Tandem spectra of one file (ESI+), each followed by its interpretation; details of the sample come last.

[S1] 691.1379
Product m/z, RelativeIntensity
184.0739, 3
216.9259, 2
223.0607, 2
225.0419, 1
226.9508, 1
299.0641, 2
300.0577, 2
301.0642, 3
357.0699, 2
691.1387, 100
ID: Likely inorganic or metal-containing ion. This scan alone may not settle the call. Retention time: 546 s.

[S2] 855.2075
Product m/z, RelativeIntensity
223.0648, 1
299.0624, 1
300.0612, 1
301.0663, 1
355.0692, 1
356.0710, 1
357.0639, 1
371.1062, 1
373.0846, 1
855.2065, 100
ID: Tentative composition C42H40NaO18+. This scan alone may not settle the call. Retention time: 558 s.
Assigned peaks: 855.2065 C42H40NaO18+ (precursor); 355.0692 C15H15O10+

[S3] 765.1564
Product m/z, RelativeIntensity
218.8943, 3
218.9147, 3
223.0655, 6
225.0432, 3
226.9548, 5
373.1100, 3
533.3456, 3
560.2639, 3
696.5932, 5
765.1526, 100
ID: Likely siloxane background ion. This scan alone may not settle the call. Retention time: 568 s.

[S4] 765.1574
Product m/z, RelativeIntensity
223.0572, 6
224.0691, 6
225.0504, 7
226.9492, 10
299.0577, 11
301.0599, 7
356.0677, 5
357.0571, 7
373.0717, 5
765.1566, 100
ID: Likely siloxane background ion. This scan alone may not settle the call. Retention time: 569 s.

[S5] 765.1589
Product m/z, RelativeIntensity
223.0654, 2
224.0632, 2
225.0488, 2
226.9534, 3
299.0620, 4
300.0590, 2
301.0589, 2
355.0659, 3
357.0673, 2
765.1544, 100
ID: Likely siloxane background ion. This scan alone may not settle the call. Retention time: 571 s.

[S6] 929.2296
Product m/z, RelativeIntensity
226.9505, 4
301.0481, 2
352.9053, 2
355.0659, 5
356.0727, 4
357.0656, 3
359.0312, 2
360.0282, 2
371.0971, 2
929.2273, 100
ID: Likely siloxane background ion. This scan alone may not settle the call. Retention time: 581 s.

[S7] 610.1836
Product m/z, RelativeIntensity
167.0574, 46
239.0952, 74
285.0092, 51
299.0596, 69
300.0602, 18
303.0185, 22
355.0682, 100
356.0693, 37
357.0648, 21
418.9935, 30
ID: Likely siloxane background ion. Retention time: 584 s.

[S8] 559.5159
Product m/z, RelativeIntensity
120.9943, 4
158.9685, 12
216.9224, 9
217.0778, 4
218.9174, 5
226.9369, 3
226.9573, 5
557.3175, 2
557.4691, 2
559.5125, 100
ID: Likely inorganic or metal-containing ion. This scan alone may not settle the call. Retention time: 591 s.

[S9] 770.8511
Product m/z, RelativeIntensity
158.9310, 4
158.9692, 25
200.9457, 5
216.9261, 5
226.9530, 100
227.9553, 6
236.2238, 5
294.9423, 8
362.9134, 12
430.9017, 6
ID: Probably not a sample metabolite as such: salt cluster ion, C11H7O18F6Na10+. Retention time: 592 s.

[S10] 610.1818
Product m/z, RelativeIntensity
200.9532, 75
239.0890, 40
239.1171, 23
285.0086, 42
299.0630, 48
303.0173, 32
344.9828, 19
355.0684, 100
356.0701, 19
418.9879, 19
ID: Likely siloxane background ion. This scan alone may not settle the call. Retention time: 594 s.

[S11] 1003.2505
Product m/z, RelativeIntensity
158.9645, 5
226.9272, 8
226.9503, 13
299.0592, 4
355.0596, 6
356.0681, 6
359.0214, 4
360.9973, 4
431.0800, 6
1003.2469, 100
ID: Likely siloxane background ion. This scan alone may not settle the call. Retention time: 608 s.

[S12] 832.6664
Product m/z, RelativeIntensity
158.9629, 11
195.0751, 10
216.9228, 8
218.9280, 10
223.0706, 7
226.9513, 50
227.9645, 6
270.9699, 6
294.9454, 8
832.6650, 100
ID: Tentative composition C48H91NNaO8+. This ion alone may not settle the call. Retention time: 610 s.

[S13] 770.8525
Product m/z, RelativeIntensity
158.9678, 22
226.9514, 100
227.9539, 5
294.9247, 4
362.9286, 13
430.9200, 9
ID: Probably not a sample metabolite as such: salt cluster ion, C11H7O18F6Na10+. This scan alone may not settle the call. Retention time: 612 s.

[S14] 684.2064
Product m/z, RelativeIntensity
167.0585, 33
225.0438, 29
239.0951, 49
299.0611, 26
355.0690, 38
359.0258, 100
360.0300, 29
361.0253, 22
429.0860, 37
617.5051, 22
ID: Likely siloxane background ion. This scan alone may not settle the call. Retention time: 614 s.

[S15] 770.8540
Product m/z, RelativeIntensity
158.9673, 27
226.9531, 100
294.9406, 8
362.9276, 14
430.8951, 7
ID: Probably not a sample metabolite as such: salt cluster ion, C11H7O18F6Na10+. Retention time: 615 s.

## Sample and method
Source given for the study: animalia
Instrument: maXis
Preparation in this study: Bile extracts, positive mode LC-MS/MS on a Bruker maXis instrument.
Method: positive mode LC-MS/MS, maXis
Material: bile
Study: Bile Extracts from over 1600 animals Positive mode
Keywords: Bile Acids, Animals, Bile Salts
Accession: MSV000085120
